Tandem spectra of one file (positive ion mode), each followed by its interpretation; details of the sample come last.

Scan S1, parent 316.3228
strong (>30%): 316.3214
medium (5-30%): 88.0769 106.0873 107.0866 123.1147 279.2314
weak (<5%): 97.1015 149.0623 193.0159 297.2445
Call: Tentative composition C19H42NO2+. A better scan would help confirm this. It comes off at 375 s.

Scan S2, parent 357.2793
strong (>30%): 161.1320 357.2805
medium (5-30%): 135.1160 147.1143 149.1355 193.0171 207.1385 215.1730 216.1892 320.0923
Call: Tentative composition C24H37O2+. It comes off at 377 s.

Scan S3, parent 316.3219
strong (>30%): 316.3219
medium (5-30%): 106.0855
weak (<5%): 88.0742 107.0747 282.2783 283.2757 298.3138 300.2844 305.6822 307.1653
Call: Fragments: 282.2783 C18H36NO+, 106.0855 C4H12NO2+. Tentative composition C19H42NO2+. It comes off at 378 s.

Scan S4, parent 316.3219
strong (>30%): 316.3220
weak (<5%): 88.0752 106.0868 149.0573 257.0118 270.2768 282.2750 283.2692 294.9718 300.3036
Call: Tentative composition C19H42NO2+. A better scan would help confirm this. It comes off at 379 s.

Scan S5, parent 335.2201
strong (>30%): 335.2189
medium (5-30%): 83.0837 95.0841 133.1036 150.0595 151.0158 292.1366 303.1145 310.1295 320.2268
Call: Tentative composition C18H32NaO4+. A better scan would help confirm this. It comes off at 379 s.

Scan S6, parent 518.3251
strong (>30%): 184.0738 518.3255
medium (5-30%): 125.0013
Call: A weak lead: LPC 18:3, C26H48NO7P, [M+H]+. A better scan would help confirm this. It comes off at 381 s.

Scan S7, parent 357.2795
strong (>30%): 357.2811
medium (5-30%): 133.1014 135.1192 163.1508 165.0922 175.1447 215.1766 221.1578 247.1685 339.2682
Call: Precursor loses H2O to 339.2682. Assigned ions: 339.2682 C24H35O+, 247.1685 C16H23O2+, 133.1014 C10H13+. Ion formula C24H37O2+; adduct and structure open. It comes off at 385 s.

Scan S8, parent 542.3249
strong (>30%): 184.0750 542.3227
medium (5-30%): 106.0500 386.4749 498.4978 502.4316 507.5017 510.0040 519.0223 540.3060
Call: Main product ions: 184.0750 C12H10NO+, 106.0500 C3H8NO3+. A weak lead: LPC 20:5, C28H48NO7P, [M+H]+. It comes off at 387 s.

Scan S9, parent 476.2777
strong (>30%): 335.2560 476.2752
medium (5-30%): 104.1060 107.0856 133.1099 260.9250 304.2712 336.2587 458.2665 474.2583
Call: Precursor loses H2O to 458.2665. Assigned ions: 458.2665 C23H41NO6P+, 107.0856 C8H11+. Tentative composition C23H43NO7P+. It comes off at 388 s.

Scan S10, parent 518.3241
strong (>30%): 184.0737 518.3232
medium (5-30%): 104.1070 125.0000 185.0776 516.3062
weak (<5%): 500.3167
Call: Fragments: 184.0737 C5H15NO4P+, 125.0000 C2H6O4P+, 104.1070 C5H14NO+. Ion C26H49NO7P+, likely [M+H]+ of C26H48NO7P; structure open. Class: Glycerophospholipids. It comes off at 389 s.

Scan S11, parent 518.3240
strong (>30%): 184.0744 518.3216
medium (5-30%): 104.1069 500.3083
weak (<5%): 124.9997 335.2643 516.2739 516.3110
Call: A weak lead: LPC 18:3, C26H48NO7P, [M+H]+. A better scan would help confirm this. It comes off at 392 s.

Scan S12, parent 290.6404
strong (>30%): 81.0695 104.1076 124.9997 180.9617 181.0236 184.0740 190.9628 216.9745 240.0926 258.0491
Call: Small ions: 81.0695 C6H9+. It comes off at 392 s.

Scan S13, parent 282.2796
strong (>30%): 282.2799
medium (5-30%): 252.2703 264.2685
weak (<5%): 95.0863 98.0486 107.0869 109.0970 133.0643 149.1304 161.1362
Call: Precursor loses H2O to 264.2685. Peaks explained: 264.2685 C18H34N+, 95.0863 C7H11+. Ion formula C18H36NO+; adduct and structure open. It comes off at 397 s.

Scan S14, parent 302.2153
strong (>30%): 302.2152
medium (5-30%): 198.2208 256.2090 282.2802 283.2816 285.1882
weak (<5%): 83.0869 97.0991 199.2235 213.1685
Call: Precursor loses NH3 to 285.1882, CH2O2 to 256.2090. Peaks explained: 285.1882 C16H29O2S+, 198.2208 C13H28N+. Tentative composition C16H32NO2S+. It comes off at 400 s.

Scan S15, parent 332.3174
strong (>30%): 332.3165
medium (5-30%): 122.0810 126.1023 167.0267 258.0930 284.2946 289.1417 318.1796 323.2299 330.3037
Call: Tentative composition C19H42NO3+. A better scan would help confirm this. It comes off at 400 s.

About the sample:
Species: Mus musculus
Mass spectrometer: maXis
Preparation in this study: Tissue and biofluid extracts analysed by LC-MS/MS on a Bruker maXis qTOF; dilution series and pooled mixes included as quality controls.
Sample: treatment: poly I:C, no Streptococcus; material: small intestine
Title: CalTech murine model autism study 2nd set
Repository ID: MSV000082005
